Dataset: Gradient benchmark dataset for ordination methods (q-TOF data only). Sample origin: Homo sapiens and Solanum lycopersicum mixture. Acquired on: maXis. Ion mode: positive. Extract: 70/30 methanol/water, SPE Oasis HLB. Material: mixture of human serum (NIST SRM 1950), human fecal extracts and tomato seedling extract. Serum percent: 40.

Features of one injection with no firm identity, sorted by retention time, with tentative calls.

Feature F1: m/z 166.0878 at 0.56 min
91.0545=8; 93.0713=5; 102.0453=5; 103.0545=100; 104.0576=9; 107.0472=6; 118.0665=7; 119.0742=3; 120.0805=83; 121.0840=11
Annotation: Likely formula C9H11NO2 ([M+H]+, ion C9H12NO2+). This scan alone may not settle the call.
Ranked candidates for C9H11NO2 [M+H]+: Phenylalanine, NC(Cc1ccccc1)C(=O)O 0.24; not listed 0.76
Annotated peaks: 120.0805 = C8H10N+ loss of CH2O2; 103.0545 = C8H7+ loss of CH5NO2; 91.0545 = C7H7+ loss of C2H5NO2

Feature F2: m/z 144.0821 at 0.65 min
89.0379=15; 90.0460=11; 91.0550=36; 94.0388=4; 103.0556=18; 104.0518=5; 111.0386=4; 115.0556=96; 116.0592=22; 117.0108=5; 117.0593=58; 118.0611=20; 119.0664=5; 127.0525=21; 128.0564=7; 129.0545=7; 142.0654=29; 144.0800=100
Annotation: Ion formula probably C10H10N+. This scan alone may not settle the call.

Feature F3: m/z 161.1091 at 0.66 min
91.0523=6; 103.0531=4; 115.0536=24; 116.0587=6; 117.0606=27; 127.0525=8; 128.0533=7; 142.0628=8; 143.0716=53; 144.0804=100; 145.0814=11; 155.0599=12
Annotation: Formula: undetermined. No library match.

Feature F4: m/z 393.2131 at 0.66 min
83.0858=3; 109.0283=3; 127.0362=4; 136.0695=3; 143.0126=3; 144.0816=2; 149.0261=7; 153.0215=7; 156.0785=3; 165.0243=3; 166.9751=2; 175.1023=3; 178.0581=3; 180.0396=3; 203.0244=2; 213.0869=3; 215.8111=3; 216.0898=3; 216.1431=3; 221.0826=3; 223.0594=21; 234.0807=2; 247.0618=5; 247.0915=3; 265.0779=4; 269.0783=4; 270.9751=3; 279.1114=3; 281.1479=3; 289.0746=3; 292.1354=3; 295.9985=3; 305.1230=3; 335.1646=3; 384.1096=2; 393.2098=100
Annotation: Fragments with one fitting formula: 144.0816 C10H10N+, 83.0858 C6H11+. Formula: undetermined. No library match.

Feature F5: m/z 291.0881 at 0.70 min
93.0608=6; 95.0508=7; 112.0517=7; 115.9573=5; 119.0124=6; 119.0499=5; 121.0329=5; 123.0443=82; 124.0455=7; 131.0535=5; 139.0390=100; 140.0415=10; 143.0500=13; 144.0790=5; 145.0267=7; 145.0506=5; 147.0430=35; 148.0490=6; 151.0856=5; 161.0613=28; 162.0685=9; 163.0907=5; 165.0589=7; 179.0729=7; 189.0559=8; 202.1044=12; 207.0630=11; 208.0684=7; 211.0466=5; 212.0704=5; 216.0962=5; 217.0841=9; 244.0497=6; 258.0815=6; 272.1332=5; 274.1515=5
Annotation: Tentatively epicatechin, Oc1cc(O)c2c(c1)OC(c1ccc(O)c(O)c1)C(O)C2 (C15H14O6, [M+H]+). Class: Flavonoids.
Ranked candidates for C15H14O6 [M+H]+: epicatechin, Oc1cc(O)c2c(c1)OC(c1ccc(O)c(O)c1)C(O)C2 0.58; 3`,4,4`,5,7-Pentahydroxyflavan, Oc1cc(O)c2c(c1)OC(c1ccc(O)c(O)c1)CC2O 0.06; not listed 0.36
Annotated peaks: 189.0559 = C11H9O3+ loss of C4H6O3; 145.0506 = C6H9O4+ loss of C9H6O2; 143.0500 = C10H7O+ loss of C5H8O5; 139.0390 = C7H7O3+ loss of C8H8O3; 123.0443 = C7H7O2+ loss of C8H8O4; 119.0499 = C8H7O+ loss of C7H8O5

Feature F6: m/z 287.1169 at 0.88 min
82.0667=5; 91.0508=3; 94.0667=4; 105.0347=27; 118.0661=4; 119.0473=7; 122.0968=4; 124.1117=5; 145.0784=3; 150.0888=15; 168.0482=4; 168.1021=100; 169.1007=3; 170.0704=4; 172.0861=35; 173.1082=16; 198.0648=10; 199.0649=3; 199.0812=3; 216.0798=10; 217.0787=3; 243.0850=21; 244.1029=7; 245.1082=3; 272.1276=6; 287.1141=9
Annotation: Ion formula probably C14H15N4O3+. This scan alone may not settle the call.

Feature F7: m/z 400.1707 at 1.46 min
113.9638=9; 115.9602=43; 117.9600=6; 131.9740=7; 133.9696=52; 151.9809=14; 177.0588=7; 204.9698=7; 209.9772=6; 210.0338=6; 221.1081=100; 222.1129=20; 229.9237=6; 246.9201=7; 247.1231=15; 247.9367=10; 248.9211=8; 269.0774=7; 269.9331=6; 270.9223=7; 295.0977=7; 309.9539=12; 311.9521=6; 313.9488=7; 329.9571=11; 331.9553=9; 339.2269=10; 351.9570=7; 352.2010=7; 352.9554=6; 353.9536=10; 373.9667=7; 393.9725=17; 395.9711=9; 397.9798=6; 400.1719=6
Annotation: Likely Quetiapine Sulfoxide, [O-][S+]1c2ccccc2N=C(N2CCN(CCOCCO)CC2)c2ccccc21 or a close isomer (C21H25N3O3S, [M+H]+). Class: Benzothiazepines.
Ranked candidates for C21H25N3O3S [M+H]+: Quetiapine Sulfoxide, [O-][S+]1c2ccccc2N=C(N2CCN(CCOCCO)CC2)c2ccccc21 0.44; [O-][N+]1(CCOCCO)CCN(C2=Nc3ccccc3Sc3ccccc32)CC1 0.07; not listed 0.49
Annotated peaks: 400.1719 = C21H26N3O3S+ (precursor); 352.2010 = C21H26N3O2+ loss of OS; 247.1231 = C17H15N2+ loss of C4H11NO3S; 221.1081 = C15H13N2+ loss of C6H13NO3S; 177.0588 = C7H13O3S+; 117.9600 = C2NO3S+; 113.9638 = C3NO2S+

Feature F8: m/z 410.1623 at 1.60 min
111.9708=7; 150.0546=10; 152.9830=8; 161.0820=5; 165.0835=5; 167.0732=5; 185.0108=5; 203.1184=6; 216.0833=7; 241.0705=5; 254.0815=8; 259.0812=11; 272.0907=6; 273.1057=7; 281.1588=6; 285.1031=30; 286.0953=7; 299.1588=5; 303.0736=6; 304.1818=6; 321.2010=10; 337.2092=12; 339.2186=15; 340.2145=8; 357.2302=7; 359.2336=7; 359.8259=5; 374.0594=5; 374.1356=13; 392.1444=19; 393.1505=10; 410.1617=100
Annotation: Ion formula C23H24NO6+; adduct and structure open. This scan alone may not settle the call.

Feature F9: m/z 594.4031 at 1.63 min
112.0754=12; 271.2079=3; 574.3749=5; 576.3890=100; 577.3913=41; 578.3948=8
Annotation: Likely formula C33H55NO8 ([M+H]+, ion C33H56NO8+). Class: Steroids and steroid derivatives. This scan alone may not settle the call.
Ranked candidates for C33H55NO8 [M+H]+: CC1CNC2(OC3CC4C5CCC6CC(OC7OC(CO)C(O)C(O)C7O)CCC6(C)C5CCC4(C)C3C2C)C(O)C1 (in silico) 0.16; not listed 0.84
Annotated peaks: 576.3890 = C33H54NO7+ loss of H2O; 112.0754 = C6H10NO+

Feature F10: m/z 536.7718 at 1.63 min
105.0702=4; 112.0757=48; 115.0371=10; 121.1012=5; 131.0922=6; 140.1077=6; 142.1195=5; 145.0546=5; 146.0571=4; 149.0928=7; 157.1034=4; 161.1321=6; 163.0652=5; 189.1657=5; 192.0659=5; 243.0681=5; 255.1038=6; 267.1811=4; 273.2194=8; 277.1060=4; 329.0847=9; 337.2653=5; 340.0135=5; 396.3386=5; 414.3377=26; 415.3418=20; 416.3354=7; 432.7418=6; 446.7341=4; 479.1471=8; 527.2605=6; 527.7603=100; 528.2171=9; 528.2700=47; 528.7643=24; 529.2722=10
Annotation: Fragments with one fitting formula: 161.1321 C12H17+, 140.1077 C8H14NO+. Formula: undetermined. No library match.

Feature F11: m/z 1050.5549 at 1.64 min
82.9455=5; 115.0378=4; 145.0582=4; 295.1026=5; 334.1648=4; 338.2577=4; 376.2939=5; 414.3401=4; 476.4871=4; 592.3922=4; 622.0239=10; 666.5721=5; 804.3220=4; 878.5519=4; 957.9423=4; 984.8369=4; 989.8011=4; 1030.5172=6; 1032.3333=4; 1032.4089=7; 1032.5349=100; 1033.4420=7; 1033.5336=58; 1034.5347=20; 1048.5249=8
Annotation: Likely formula C50H83NO22 ([M+H]+, ion C50H84NO22+). Class: Steroids and steroid derivatives. This scan alone may not settle the call.
Ranked candidates for C50H83NO22 [M+H]+: Lycoperoside H, CC1CNC2C(C)C3C(CC4C5CCC6CC(OC7OC(CO)C(OC8OC(CO)C(O)C(OC9OCC(O)C(O)C9O)C8OC8OC(CO)C(O)C(O)C8O)C(O)C7O)CCC6(C)C5CCC43C)OC2(O)C1 0.15; CC1CNC2(OC3CC4C5CCC6CC(OC7OC(CO)C(OC8OC(CO)C(O)C(OC9OCC(O)C(O)C9O)C8OC8OC(CO)C(O)C(O)C8O)C(O)C7O)CCC6(C)C5CCC4(C)C3C2C)C(O)C1 (in silico) 0.12; not listed 0.73
Annotated peaks: 1032.5349 = C50H82NO21+ loss of H2O; 878.5519 = C44H80NO16+ loss of C6H4O6; 295.1026 = C11H19O9+

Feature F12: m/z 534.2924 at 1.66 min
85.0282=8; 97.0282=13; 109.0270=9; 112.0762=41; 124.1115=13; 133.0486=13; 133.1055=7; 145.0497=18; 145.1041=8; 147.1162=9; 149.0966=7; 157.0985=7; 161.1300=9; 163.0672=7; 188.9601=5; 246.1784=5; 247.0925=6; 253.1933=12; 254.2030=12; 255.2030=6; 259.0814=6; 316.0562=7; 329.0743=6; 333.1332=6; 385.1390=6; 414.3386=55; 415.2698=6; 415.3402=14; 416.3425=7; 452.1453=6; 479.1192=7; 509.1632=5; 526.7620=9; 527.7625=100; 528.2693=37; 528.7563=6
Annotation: Fragments with one fitting formula: 149.0966 C10H13O+, 147.1162 C11H15+, 124.1115 C8H14N+, 112.0762 C6H10NO+, 85.0282 C4H5O2+. Formula: undetermined. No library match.

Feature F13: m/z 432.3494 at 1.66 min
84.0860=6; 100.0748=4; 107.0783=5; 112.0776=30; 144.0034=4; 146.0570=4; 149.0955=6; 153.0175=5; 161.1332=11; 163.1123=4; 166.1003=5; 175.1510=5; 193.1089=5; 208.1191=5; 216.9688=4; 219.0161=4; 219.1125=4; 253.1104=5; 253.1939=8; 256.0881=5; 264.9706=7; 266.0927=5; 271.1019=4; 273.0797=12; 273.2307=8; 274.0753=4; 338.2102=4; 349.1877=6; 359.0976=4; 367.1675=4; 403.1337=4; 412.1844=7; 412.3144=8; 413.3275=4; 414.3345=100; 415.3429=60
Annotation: Ion formula probably C27H46NO3+.

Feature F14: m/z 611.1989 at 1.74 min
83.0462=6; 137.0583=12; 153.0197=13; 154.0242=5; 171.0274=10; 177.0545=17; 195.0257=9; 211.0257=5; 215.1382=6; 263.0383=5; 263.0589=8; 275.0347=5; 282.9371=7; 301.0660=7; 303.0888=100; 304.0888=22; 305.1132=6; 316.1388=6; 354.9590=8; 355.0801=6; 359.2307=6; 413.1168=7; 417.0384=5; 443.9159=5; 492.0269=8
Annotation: Ion formula C28H35O15+; adduct and structure open. This scan alone may not settle the call.

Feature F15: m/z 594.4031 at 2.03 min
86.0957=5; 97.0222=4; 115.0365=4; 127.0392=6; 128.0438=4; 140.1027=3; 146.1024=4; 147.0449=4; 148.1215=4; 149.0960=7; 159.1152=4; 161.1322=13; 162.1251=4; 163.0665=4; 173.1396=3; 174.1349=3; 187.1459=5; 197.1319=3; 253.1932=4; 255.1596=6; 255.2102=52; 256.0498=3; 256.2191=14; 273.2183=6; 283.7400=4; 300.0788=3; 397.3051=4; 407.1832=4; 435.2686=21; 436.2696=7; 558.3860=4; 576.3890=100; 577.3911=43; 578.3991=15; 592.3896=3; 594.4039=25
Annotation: Likely formula C33H55NO8 ([M+H]+, ion C33H56NO8+).
Ranked candidates for C33H55NO8 [M+H]+: CC1CNC2(OC3CC4C5CCC6CC(OC7OC(CO)C(O)C(O)C7O)CCC6(C)C5CCC4(C)C3C2C)C(O)C1 (in silico) 0.18; not listed 0.82
Annotated peaks: 594.4039 = C33H56NO8+ (precursor); 576.3890 = C33H54NO7+ loss of H2O; 256.2191 = C19H28+•; 255.2102 = C19H27+; 255.1596 = C14H23O4+; 161.1322 = C12H17+; 149.0960 = C10H13O+; 127.0392 = C6H7O3+; 86.0957 = C5H12N+
